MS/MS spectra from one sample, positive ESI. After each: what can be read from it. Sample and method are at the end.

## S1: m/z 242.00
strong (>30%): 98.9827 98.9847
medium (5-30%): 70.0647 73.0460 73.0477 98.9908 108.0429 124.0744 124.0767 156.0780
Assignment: Not annotated. Eluted at 128 s.

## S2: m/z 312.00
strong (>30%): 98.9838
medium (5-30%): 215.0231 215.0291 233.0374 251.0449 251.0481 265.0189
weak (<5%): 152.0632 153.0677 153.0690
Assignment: Reads as inorganic or metal-containing ion. This scan alone may not settle the call. (p = 0.78). Eluted at 60 s.

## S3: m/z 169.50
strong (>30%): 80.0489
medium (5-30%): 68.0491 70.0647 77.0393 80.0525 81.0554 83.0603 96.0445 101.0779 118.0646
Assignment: No annotation. Eluted at 93 s.

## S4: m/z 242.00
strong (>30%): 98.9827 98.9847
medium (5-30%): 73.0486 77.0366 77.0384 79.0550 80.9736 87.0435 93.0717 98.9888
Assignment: No confident match or formula. Eluted at 1 s.

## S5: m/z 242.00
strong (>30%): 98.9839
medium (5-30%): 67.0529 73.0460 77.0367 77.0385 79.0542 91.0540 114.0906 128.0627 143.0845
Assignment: No confident match or formula. Eluted at 307 s.

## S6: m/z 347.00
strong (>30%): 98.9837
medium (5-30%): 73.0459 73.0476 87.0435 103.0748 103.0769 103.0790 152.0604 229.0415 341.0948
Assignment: Unknown. Eluted at 270 s.

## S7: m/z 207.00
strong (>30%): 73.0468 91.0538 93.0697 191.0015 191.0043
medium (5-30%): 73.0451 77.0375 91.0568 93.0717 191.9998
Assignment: Unassigned. Eluted at 124 s.

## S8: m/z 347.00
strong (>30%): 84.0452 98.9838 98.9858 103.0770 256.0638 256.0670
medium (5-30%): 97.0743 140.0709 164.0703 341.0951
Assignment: Fragments with one fitting formula: 140.0709 C7H10NO2+. Eluted at 95 s.

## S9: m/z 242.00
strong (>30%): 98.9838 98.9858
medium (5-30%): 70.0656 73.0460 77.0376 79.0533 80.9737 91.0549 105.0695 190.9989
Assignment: Unknown. Eluted at 176 s.

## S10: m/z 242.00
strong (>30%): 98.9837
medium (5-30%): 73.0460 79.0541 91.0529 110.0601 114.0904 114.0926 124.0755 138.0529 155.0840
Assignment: Not annotated. Eluted at 98 s.

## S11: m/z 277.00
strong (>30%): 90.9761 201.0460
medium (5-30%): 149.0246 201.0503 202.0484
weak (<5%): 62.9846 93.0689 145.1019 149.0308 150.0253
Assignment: Reads as inorganic or metal-containing ion. This scan alone may not settle the call. (p = 0.78). Eluted at 77 s.

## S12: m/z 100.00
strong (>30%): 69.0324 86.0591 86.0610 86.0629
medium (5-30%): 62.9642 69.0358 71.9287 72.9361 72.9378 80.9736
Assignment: No annotation. Eluted at 128 s.

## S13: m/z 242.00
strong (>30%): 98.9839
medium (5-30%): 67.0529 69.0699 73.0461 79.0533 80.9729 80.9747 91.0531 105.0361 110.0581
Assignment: Unknown. Eluted at 258 s.

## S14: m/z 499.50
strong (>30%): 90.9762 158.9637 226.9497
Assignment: Reads as inorganic or metal-containing ion. (p = 0.80). Eluted at 76 s.

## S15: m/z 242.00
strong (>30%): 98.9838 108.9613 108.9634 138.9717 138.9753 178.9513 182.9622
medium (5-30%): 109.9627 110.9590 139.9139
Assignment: Reads as inorganic or metal-containing ion. (p = 0.80). Eluted at 73 s.

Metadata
Source given for the study: Water
Preparation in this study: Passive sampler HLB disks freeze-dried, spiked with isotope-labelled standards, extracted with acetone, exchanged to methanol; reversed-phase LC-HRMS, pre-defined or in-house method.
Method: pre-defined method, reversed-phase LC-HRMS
Material: drinking water passive sampler extract
Keywords: Network
